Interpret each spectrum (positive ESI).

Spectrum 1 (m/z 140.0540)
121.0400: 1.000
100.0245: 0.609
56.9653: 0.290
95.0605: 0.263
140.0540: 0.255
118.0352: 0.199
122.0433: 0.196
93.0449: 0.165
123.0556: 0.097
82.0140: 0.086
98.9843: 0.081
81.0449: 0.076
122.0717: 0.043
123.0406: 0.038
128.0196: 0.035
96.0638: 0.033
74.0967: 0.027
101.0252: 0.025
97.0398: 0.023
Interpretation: [M+H]+ of C6H6N2O2, probably Urocanic acid, O=C(O)C=Cc1cnc[nH]1. The selected precursor is its M+1 isotope peak. Estimated probability 0.76. Eluted at 0.4 min.

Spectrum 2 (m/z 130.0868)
84.0810: 1.000 C5H10N+ loss of CH2O2
84.0446: 0.526 C4H6NO+ loss of C2H6O
130.0868: 0.387 C6H12NO2+ (precursor)
85.0843: 0.058
90.0551: 0.026
85.0479: 0.026
Interpretation: Tentatively Pipecolic acid, O=C(O)C1CCCCN1 (C6H11NO2, [M+H]+). Estimated probability 0.70. Eluted at 0.2 min.
Chance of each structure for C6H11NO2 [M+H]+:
- 70% Pipecolic acid, O=C(O)C1CCCCN1
- 30% something else

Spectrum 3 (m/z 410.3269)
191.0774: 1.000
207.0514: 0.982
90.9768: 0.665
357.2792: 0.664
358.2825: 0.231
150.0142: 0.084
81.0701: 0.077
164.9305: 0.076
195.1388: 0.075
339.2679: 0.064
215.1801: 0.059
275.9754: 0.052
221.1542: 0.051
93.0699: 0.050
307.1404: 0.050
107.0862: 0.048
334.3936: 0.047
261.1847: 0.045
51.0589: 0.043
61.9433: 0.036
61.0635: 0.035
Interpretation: Ion formula C24H44NO4+; adduct and structure open. Much of the strong signal is not assigned to this ion. Eluted at 0.2 min.

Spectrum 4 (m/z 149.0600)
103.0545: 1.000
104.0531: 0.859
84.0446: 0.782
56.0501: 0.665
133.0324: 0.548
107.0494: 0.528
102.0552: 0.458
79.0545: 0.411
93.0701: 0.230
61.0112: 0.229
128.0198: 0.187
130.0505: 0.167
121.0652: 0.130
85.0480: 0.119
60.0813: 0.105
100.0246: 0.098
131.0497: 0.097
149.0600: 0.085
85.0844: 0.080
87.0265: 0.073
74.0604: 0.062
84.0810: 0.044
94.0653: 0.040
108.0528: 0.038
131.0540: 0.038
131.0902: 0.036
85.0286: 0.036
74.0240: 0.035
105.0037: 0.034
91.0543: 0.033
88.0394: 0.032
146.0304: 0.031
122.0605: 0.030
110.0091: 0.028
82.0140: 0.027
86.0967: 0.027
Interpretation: Ion C9H9O2+, likely [M+H]+ of C9H8O2; structure open. Much of the strong signal is not assigned to this ion. Eluted at 0.5 min.

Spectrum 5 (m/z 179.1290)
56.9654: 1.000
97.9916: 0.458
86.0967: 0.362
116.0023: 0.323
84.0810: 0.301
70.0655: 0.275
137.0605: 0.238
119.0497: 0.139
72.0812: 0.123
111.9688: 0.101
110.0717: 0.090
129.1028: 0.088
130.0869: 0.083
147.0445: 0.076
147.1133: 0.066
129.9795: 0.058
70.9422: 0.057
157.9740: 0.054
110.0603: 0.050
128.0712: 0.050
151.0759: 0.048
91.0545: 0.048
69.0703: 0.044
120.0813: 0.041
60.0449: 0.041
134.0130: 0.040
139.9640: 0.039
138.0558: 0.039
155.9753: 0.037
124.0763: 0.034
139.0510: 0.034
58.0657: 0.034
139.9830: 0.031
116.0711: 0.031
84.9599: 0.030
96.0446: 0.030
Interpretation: Ion formula probably C9H15N4+. This ion alone may not settle the call. Much of the strong signal is not assigned to this ion. Eluted at 0.6 min.

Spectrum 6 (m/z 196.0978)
196.0978: 1.000 C10H14NO3+ (precursor)
113.9641: 0.223
136.0763: 0.197 C8H10NO+ loss of C2H4O2
120.0812: 0.184 C8H10N+ loss of C2H4O3
131.9749: 0.125
70.0655: 0.107 C4H8N+
172.9527: 0.094
137.0842: 0.077 C8H11NO+•
154.0866: 0.070 C8H12NO2+ loss of C2H2O
137.0604: 0.069 C8H9O2+ loss of C2H5NO
84.0810: 0.047 C5H10N+
149.9619: 0.040
179.0708: 0.038 C10H11O3+ loss of NH3
72.9375: 0.035
110.0717: 0.034
72.0811: 0.033 C4H10N+
172.9779: 0.032
190.9632: 0.030
181.0737: 0.029 C9H11NO3+•
154.9421: 0.029
150.0917: 0.028 C9H12NO+ loss of CH2O2
129.1030: 0.028
119.9514: 0.026
131.9515: 0.026
147.1134: 0.025
126.0919: 0.024 C7H12NO+ loss of C3H2O2
125.9647: 0.024
130.0868: 0.023 C6H12NO2+ loss of C4H2O
122.0605: 0.022 C7H8NO+ loss of C3H6O2
136.0481: 0.022
119.0496: 0.022 C8H7O+ loss of C2H7NO2
83.9300: 0.021
108.0811: 0.020 C7H10N+ loss of C3H4O3
99.0919: 0.018
102.9484: 0.018
126.9558: 0.016
Interpretation: Ion formula C10H14NO3+; adduct and structure open. Estimated probability 0.92. Eluted at 0.9 min.

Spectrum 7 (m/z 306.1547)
229.0710: 1.000 C10H13O6+ loss of C3H11NO
306.1552: 0.926 C13H24NO7+ (precursor)
183.0295: 0.458
164.0822: 0.218
155.0342: 0.160 C7H7O4+
111.0444: 0.147 C6H7O2+
157.0134: 0.141 C6H5O5+
185.0451: 0.139
139.0032: 0.132
230.0743: 0.121
173.1290: 0.113
122.0717: 0.112
60.0813: 0.100 C3H10N+
144.0482: 0.092
157.0498: 0.073 C7H9O4+
201.0766: 0.070 C9H13O5+
86.0966: 0.068 C5H12N+
185.0815: 0.067 C9H13O4+
113.0236: 0.056 C5H5O3+
260.1496: 0.046 C12H22NO5+ loss of CH2O2
87.0442: 0.043 C4H7O2+
184.0329: 0.038
72.0811: 0.029
201.1242: 0.020
Interpretation: Ion formula probably C13H24NO7+. Estimated probability 0.71. Eluted at 0.5 min.

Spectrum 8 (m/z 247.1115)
116.0710: 1.000 C5H10NO2+
104.0531: 0.886 C4H10NS+
72.0812: 0.363 C4H10N+
56.0500: 0.343 C3H6N+
86.0967: 0.330 C5H12N+
70.0655: 0.244 C4H8N+
247.1117: 0.137 C10H19N2O3S+ (precursor)
132.1025: 0.108 C6H14NO2+
110.0716: 0.096
61.0111: 0.089 C2H5S+
143.1185: 0.081 C7H15N2O+
84.0810: 0.078 C5H10N+
201.1243: 0.076 C9H17N2O3+ loss of CH2S
199.1087: 0.075 C9H15N2O3+ loss of CH4S
150.0588: 0.064 C5H12NO2S+ loss of C5H7NO
87.0555: 0.057 C3H7N2O+
120.0812: 0.053 C8H10N+
166.0867: 0.051 C9H12NO2+ loss of CH7NOS
156.0770: 0.048
117.0743: 0.047
129.1027: 0.042 C6H13N2O+
141.1029: 0.039
212.0926: 0.038
84.0446: 0.033
118.0866: 0.031
88.0395: 0.030
175.1196: 0.030
187.1085: 0.028
182.0818: 0.027
105.0566: 0.026
155.1182: 0.026
87.1000: 0.025
229.1184: 0.025
147.1133: 0.024
130.0869: 0.024
55.0548: 0.023
Interpretation: [M+H]+ of C10H18N2O3S; probably Methionylproline, CSCCC(N)C(=O)N1CCCC1C(=O)O or a near isomer. Estimated probability 0.71. Eluted at 0.6 min.
Chance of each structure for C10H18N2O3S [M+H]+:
- 71% Methionylproline, CSCCC(N)C(=O)N1CCCC1C(=O)O
- 29% something else

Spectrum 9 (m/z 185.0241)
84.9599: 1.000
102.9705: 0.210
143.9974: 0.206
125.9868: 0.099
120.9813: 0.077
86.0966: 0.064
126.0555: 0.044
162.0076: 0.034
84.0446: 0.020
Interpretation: Likely calcium adduct ion: CaC5H9N2O3+. Estimated probability 0.68. Eluted at 0.8 min.

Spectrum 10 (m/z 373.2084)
215.1394: 1.000 C10H19N2O3+
70.0655: 0.971 C4H8N+
86.0966: 0.660 C5H12N+
72.0811: 0.217 C4H10N+
355.2638: 0.149
132.1025: 0.127 C6H14NO2+
84.0446: 0.120 C4H6NO+
147.0769: 0.119 C5H11N2O3+
226.0827: 0.109 C9H12N3O4+
244.0931: 0.105 C9H14N3O5+
102.0552: 0.091 C4H8NO2+
216.1431: 0.089
131.0820: 0.089 C5H11N2O2+
147.1127: 0.085 C6H15N2O2+
216.0981: 0.081 C8H14N3O4+
83.0606: 0.079 C4H7N2+
110.0716: 0.078 C5H8N3+
84.0810: 0.075 C5H10N+
181.0614: 0.074 C8H9N2O3+
129.1027: 0.074 C6H13N2O+
130.0505: 0.071 C5H8NO3+
87.0555: 0.068 C3H7N2O+
199.1814: 0.061 C11H23N2O+
143.1184: 0.058 C7H15N2O+
357.1779: 0.053 C15H25N4O6+ loss of CH4
130.0867: 0.052 C6H12NO2+
159.1178: 0.052 C12H15+
159.0768: 0.052 C6H11N2O3+
201.1242: 0.050 C9H17N2O3+
198.0882: 0.049 C8H12N3O3+
101.0712: 0.046 C4H9N2O+
60.0450: 0.044 C2H6NO+
187.1083: 0.043 C8H15N2O3+
199.0724: 0.043 C8H11N2O4+
356.2671: 0.041
173.0923: 0.040
Interpretation: Ion C16H29N4O6+, likely [M+H]+ of C16H28N4O6; structure open. Estimated probability 0.89. Eluted at 0.8 min.

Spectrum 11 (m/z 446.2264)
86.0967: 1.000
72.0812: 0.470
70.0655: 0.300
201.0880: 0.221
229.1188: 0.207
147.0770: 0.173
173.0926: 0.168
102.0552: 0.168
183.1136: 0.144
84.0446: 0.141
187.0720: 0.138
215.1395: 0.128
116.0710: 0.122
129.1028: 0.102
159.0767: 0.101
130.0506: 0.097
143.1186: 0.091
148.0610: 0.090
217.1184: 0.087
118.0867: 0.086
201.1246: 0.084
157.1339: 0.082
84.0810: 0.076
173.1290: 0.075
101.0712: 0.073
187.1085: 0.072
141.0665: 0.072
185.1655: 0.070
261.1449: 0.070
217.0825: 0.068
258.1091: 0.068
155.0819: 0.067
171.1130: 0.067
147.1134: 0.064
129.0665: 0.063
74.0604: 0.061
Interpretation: Small ions: 173.1290 C8H17N2O2+, 173.0926 C7H13N2O3+, 171.1130 C8H15N2O2+, 159.0767 C6H11N2O3+, 157.1339 C8H17N2O+, 155.0819 C7H11N2O2+, 148.0610 C5H10NO4+, 147.1134 C6H15N2O2+, 147.0770 C5H11N2O3+, 143.1186 C7H15N2O+, 141.0665 C6H9N2O2+, 130.0506 C5H8NO3+, 129.1028 C6H13N2O+, 129.0665 C5H9N2O2+, 118.0867 C5H12NO2+, 116.0710 C5H10NO2+, 102.0552 C4H8NO2+, 101.0712 C4H9N2O+, 86.0967 C5H12N+, 84.0810 C5H10N+, 84.0446 C4H6NO+, 74.0604 C3H8NO+, 72.0812 C4H10N+, 70.0655 C4H8N+. Eluted at 0.6 min.

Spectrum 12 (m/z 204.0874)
86.0967: 1.000 C5H12N+
132.1025: 0.799 C6H14NO2+ loss of C2O3
126.0555: 0.322 C6H8NO2+ loss of C2H6O3
186.0591: 0.303
138.0557: 0.282 C7H8NO2+ loss of CH6O3
72.0812: 0.261 C4H10N+
84.0446: 0.172 C4H6NO+
82.0654: 0.145 C5H8N+
144.0661: 0.137 C6H10NO3+ loss of C2H4O2
157.1339: 0.125
140.0535: 0.124
110.0716: 0.116
87.1000: 0.101
60.0449: 0.099 C2H6NO+
129.1392: 0.083
133.1059: 0.080
158.1291: 0.078
112.1125: 0.074
86.0061: 0.057
96.0446: 0.056 C5H6NO+
188.0715: 0.053
98.0603: 0.053 C5H8NO+
163.9406: 0.051
186.0765: 0.050 C8H12NO4+ loss of H2O
132.0120: 0.049
146.0607: 0.042
168.0659: 0.042 C8H10NO3+ loss of 2 H2O
70.0655: 0.039
120.0813: 0.039
100.0760: 0.039
84.0810: 0.038
97.0286: 0.037
105.0008: 0.034
139.9827: 0.032
143.1186: 0.032
116.0534: 0.030
Interpretation: Tentatively N-acetylglucosamine, CC(=O)NC1C(O)OC(CO)C(O)C1O or a related isomer (C8H15NO6, [M+H-H2O]+). Estimated probability 0.59. Eluted at 0.8 min.
Chance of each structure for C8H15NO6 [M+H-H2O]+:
- 28% N-acetylglucosamine, CC(=O)NC1C(O)OC(CO)C(O)C1O
- 6% N-Acetyl-D-Mannosamine, CC(=O)NC(C=O)C(O)C(O)C(O)CO
- 4% CC(=O)NC1C(O)C(O)OC(CO)C1O
- 62% something else

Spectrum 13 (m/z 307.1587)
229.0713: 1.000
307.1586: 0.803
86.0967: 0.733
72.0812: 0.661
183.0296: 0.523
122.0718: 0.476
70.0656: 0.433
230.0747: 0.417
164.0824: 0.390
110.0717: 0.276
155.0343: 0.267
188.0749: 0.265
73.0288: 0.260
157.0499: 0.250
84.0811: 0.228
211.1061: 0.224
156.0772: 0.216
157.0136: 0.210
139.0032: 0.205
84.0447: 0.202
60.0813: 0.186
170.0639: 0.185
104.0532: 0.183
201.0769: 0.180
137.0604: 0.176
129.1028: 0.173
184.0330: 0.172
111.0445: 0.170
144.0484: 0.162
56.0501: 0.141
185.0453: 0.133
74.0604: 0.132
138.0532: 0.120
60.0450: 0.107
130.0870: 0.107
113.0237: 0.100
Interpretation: Small ions: 129.1028 C6H13N2O+, 122.0718 C6H8N3+, 110.0717 C5H8N3+, 86.0967 C5H12N+, 84.0811 C5H10N+, 84.0447 C4H6NO+, 74.0604 C3H8NO+, 73.0288 C3H5O2+, 72.0812 C4H10N+, 70.0656 C4H8N+, 60.0813 C3H10N+, 60.0450 C2H6NO+, 56.0501 C3H6N+. Eluted at 0.6 min.

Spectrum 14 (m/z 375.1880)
86.0966: 1.000 C5H12N+
72.0812: 0.466 C4H10N+
84.0446: 0.205 C4H6NO+
147.0770: 0.167 C5H11N2O3+
201.1243: 0.165 C9H17N2O3+
129.1028: 0.162 C6H13N2O+
84.0810: 0.158 C5H10N+
229.1187: 0.131 C10H17N2O4+
130.0505: 0.130 C5H8NO3+
118.0867: 0.128 C5H12NO2+
147.1133: 0.121 C6H15N2O2+
70.0655: 0.119 C4H8N+
215.1395: 0.116 C10H19N2O3+
102.0552: 0.105 C4H8NO2+
110.0717: 0.100 C5H8N3+
130.0869: 0.096 C6H12NO2+
134.0453: 0.094 C4H8NO4+
148.0610: 0.086 C5H10NO4+
183.1136: 0.085 C9H15N2O2+
129.0664: 0.080 C5H9N2O2+
101.0712: 0.075 C4H9N2O+
212.1035: 0.073 C9H14N3O3+
243.1344: 0.068 C11H19N2O4+
245.0773: 0.067 C9H13N2O6+
87.1000: 0.067
83.0606: 0.067 C4H7N2+
357.1772: 0.060 C15H25N4O6+ loss of H2O
197.1293: 0.059 C10H17N2O2+
143.1186: 0.049 C7H15N2O+
263.0880: 0.047 C9H15N2O7+
88.0395: 0.046 C3H6NO2+
187.0719: 0.045 C7H11N2O4+
138.0556: 0.044 C7H8NO2+
196.1453: 0.044 C10H18N3O+
240.0982: 0.044 C10H14N3O4+
159.0766: 0.042 C6H11N2O3+
Interpretation: Tentatively Leu-Asp-Gln, CC(C)CC(N)C(=O)NC(CC(=O)O)C(=O)NC(CCC(N)=O)C(=O)O or a related isomer (C15H26N4O7, [M+H]+). Estimated probability 0.52. Eluted at 0.5 min.
Chance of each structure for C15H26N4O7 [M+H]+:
- 16% Leu-Asp-Gln, CC(C)CC(N)C(=O)NC(CC(=O)O)C(=O)NC(CCC(N)=O)C(=O)O
- 84% something else

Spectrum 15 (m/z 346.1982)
86.0967: 1.000 C5H12N+
185.1656: 0.484 C10H21N2O+
72.0812: 0.374 C4H10N+
213.1605: 0.161 C11H21N2O2+
105.0662: 0.160 C3H9N2O2+
60.0450: 0.137 C2H6NO+
216.0984: 0.091 C8H14N3O4+
173.1291: 0.087 C8H17N2O2+
70.0655: 0.084 C4H8N+
187.1449: 0.073 C9H19N2O2+
87.1000: 0.060
201.1243: 0.057 C9H17N2O3+
186.1690: 0.056
136.0625: 0.047
143.1185: 0.046 C7H15N2O+
200.1404: 0.044 C9H18N3O2+
181.0613: 0.043 C8H9N2O3+
74.0604: 0.040
233.1136: 0.035
84.0446: 0.035
84.0811: 0.033
247.1296: 0.028
102.0553: 0.028
183.1136: 0.028
101.0712: 0.026
129.1028: 0.026
116.0710: 0.025
133.0614: 0.025
228.1346: 0.022
69.0703: 0.021
130.0869: 0.021
171.1132: 0.021
Interpretation: Ion C15H28N3O6+, likely [M+H]+ of C15H27N3O6; structure open. Likely class: Polypeptides. Estimated probability 0.98. Eluted at 0.6 min.
Chance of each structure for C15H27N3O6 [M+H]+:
- 11% Val-Leu-Asp, CC(C)CC(NC(=O)C(N)C(C)C)C(=O)NC(CC(=O)O)C(=O)O
- 5% Val-Ile-Asp, CCC(C)C(NC(=O)C(N)C(C)C)C(=O)NC(CC(=O)O)C(=O)O
- 3% Leu-Val-Asp, CC(C)CC(N)C(=O)NC(C(=O)NC(CC(=O)O)C(=O)O)C(C)C
- 81% something else

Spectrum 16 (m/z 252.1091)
136.0624: 1.000 C5H6N5+
137.0464: 0.193 C5H5N4O+
120.0812: 0.189 C8H10N+
86.0966: 0.087
137.0657: 0.060
74.0604: 0.059 C3H8NO+
195.1137: 0.056
110.0716: 0.042 C5H8N3+
175.1195: 0.042
84.0810: 0.041 C5H10N+
117.0550: 0.041 C5H9O3+
84.0446: 0.036
70.0655: 0.036
182.0819: 0.032
187.1448: 0.028
161.0712: 0.025
72.0811: 0.025
129.1027: 0.023
207.0771: 0.022
165.0550: 0.022
130.0868: 0.022
252.1094: 0.021 C10H14N5O3+ (precursor)
Interpretation: Tentatively Deoxyadenosine, Nc1ncnc2c1ncn2C1CC(O)C(CO)O1 (C10H13N5O3, [M+H]+). Likely class: Purine nucleosides. Estimated probability 0.67. Eluted at 0.4 min.
Chance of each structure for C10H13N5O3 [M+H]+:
- 67% Deoxyadenosine, Nc1ncnc2c1ncn2C1CC(O)C(CO)O1
- 33% something else

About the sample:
Organism or sample type: Mus musculus
Instrument: Q Exactive
Sample metadata: material: feces
Title: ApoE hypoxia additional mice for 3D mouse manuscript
